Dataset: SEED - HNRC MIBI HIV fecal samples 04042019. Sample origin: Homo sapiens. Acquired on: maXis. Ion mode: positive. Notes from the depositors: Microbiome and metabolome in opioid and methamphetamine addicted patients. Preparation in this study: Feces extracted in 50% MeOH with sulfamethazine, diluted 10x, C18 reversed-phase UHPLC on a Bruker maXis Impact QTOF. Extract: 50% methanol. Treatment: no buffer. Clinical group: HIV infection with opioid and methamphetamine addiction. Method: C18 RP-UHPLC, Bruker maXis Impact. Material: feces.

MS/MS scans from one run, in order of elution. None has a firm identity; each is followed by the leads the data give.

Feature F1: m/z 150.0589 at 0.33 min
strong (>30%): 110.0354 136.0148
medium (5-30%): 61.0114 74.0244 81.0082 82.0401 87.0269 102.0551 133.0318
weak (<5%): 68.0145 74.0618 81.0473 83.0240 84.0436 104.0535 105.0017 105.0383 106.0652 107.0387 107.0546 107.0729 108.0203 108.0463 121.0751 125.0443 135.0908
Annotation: Ion formula probably C5H12NO2S+. Much of the strong signal is not assigned to this ion.

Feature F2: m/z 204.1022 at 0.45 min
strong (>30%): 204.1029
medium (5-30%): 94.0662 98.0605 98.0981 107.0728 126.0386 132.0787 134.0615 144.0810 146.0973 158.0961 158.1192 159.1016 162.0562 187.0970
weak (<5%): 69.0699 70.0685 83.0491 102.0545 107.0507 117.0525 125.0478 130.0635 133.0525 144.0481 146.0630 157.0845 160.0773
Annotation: Likely formula C12H13NO2 ([M+H]+, ion C12H14NO2+).

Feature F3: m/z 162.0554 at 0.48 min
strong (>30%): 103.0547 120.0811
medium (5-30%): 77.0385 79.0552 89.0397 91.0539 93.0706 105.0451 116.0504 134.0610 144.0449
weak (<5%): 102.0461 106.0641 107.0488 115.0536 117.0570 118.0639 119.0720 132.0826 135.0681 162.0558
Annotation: Likely formula C9H7NO2 ([M+H]+, ion C9H8NO2+).
Chance of each structure for C9H7NO2 [M+H]+: 0.07 2,8-Quinolinediol, O=c1ccc2cccc(O)c2[nH]1; 0.07 Jineol, Oc1cnc2c(O)cccc2c1; 0.86 something else

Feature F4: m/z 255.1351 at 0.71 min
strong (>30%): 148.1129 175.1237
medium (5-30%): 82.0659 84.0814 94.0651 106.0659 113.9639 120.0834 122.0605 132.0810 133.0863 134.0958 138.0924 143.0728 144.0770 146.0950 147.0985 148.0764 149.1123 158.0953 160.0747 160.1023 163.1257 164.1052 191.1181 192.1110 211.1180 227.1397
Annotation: Likely formula C12H18N2O4 ([M+H]+, ion C12H19N2O4+).
Chance of each structure for C12H18N2O4 [M+H]+: 0.30 pyrraline, NC(CCCCn1c(C=O)ccc1CO)C(=O)O; 0.70 something else

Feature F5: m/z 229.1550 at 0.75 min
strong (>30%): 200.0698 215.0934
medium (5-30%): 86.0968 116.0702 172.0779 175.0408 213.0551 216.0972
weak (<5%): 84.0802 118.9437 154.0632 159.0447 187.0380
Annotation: The ion is C11H21N2O3+. A better scan would help confirm this. Much of the strong signal is not assigned to this ion.

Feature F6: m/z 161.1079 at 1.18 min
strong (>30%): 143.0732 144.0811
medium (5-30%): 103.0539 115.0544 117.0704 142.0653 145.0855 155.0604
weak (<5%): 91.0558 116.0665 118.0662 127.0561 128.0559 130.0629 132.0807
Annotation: [M+H]+ of C10H12N2, probably Tryptamine, NCCc1c[nH]c2ccccc12. Class: Indoles and derivatives.
Chance of each structure for C10H12N2 [M+H]+: 0.83 Tryptamine, NCCc1c[nH]c2ccccc12; 0.17 something else

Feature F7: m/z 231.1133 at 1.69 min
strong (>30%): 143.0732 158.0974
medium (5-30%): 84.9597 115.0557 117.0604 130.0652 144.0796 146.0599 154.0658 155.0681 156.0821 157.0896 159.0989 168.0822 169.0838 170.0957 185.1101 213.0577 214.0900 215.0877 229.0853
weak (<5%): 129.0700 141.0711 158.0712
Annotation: [M+H]+ of C13H14N2O2, probably Tetrahydroharman-3-carboxylic acid, CC1NC(C(=O)O)Cc2c1[nH]c1ccccc21. Class: Harmala alkaloids. A better scan would help confirm this.
Chance of each structure for C13H14N2O2 [M+H]+: 0.80 Tetrahydroharman-3-carboxylic acid, CC1NC(C(=O)O)Cc2c1[nH]c1ccccc21; 0.20 something else

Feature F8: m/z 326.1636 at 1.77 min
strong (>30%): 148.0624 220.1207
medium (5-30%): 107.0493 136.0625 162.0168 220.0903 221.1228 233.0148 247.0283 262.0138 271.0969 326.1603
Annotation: By mass alone: 148.0624 C6H6N5+, 107.0493 C7H7O+.

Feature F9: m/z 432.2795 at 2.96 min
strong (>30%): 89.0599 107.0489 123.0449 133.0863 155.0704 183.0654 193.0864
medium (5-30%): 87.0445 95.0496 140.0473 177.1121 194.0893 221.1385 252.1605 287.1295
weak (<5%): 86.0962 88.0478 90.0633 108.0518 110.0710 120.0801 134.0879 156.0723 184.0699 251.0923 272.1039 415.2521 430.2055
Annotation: [M+NH4]+ of C18H38O10, probably Nonaethylene glycol, OCCOCCOCCOCCOCCOCCOCCOCCOCCO.
Chance of each structure for C18H38O10 [M+NH4]+: 0.89 Nonaethylene glycol, OCCOCCOCCOCCOCCOCCOCCOCCOCCO; 0.11 something else

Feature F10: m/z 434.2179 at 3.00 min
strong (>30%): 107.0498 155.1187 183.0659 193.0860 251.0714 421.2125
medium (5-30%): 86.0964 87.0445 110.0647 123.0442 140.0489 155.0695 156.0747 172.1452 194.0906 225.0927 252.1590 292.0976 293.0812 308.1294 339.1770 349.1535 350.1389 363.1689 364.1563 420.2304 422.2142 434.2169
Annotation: By mass alone: 155.1187 C8H15N2O+, 107.0498 C7H7O+, 87.0445 C4H7O2+.

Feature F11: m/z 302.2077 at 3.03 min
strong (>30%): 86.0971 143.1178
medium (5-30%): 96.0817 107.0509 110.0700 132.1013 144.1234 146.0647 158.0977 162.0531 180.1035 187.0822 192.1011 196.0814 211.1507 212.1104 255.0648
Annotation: Likely formula C14H27N3O4 ([M+H]+, ion C14H28N3O4+). A better scan would help confirm this.

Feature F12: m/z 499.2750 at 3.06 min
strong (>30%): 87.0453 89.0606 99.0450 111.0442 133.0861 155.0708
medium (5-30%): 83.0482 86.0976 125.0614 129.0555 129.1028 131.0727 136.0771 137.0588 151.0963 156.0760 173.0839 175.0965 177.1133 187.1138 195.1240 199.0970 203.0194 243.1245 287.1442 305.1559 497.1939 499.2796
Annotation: By mass alone: 155.0708 C8H11O3+, 111.0442 C6H7O2+, 89.0606 C4H9O2+. Often a marker: 89.0606 (polyethylene glycol unit); isomers are possible.

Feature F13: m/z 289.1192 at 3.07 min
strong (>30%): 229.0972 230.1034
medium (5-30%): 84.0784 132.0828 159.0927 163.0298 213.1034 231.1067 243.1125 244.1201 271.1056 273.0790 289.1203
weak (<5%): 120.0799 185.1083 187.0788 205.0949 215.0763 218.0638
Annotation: Ion formula probably C15H17N2O4+. The call may need more than this one scan.
Chance of each structure for C15H16N2O4 [M+H]+: 0.17 Apaziquone, Cn1c(C=CCO)c(CO)c2c1C(=O)C=C(N1CC1)C2=O; 0.83 something else

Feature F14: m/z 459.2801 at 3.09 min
strong (>30%): 89.0600 133.0859 177.1123
medium (5-30%): 84.0806 86.0982 110.0703 116.0700 120.0819 131.0710 134.0918 138.0925 156.0775 163.0429 180.1011 229.1177 252.1050 315.1181 456.1696 457.2048
weak (<5%): 132.1035 215.1399 226.1127 251.0691 251.1098 267.1733 317.0887 323.1751 332.1347
Annotation: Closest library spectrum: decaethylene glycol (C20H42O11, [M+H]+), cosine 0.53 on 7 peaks; too weak to name it. By mass alone: 120.0819 C8H10N+, 89.0600 C4H9O2+, 84.0806 C5H10N+. Often a marker: 89.0600 (polyethylene glycol unit); isomers are possible.

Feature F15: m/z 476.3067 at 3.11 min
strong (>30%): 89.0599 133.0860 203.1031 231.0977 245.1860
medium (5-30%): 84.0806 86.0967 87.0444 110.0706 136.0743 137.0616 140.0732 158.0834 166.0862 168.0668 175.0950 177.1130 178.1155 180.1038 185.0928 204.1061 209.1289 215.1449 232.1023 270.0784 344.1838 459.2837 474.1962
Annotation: Ion formula probably C20H46NO11+. A better scan would help confirm this. Much of the strong signal is not assigned to this ion.

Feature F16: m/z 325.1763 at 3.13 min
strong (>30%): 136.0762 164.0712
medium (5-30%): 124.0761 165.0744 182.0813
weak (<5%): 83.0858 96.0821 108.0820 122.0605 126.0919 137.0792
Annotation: Ion formula probably C16H25N2O5+. The call may need more than this one scan.

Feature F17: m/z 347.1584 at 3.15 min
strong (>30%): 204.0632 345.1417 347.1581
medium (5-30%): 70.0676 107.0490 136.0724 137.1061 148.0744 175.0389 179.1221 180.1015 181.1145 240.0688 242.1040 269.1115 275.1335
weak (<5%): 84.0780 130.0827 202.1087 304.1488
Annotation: Ion formula probably C16H24N2NaO5+. Another ion of the same compound would help confirm this.

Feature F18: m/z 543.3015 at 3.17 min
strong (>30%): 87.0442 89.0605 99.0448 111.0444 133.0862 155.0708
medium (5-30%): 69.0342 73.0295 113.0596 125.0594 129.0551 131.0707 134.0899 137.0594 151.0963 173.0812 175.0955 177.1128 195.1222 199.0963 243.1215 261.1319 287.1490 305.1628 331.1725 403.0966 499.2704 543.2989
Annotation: Likely formula C24H46O13 ([M+H]+, ion C24H47O13+).
Chance of each structure for C24H46O13 [M+H]+: 0.09 OCCOCCOCCOCCOCCOC1COC2C(OCCOCCOCCOCCO)COC12 (in silico); 0.04 O=C(O)CCCCC(=O)OCCOCCOCCOCCOCCOCCOCCOCCOCCO; 0.87 something else

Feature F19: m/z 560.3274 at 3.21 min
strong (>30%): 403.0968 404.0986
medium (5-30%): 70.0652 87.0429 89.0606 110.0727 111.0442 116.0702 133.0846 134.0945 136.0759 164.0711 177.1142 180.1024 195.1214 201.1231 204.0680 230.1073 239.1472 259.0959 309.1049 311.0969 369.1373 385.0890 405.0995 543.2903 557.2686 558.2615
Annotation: The ion is C24H50NO13+. A better scan would help confirm this. Much of the strong signal is not assigned to this ion.
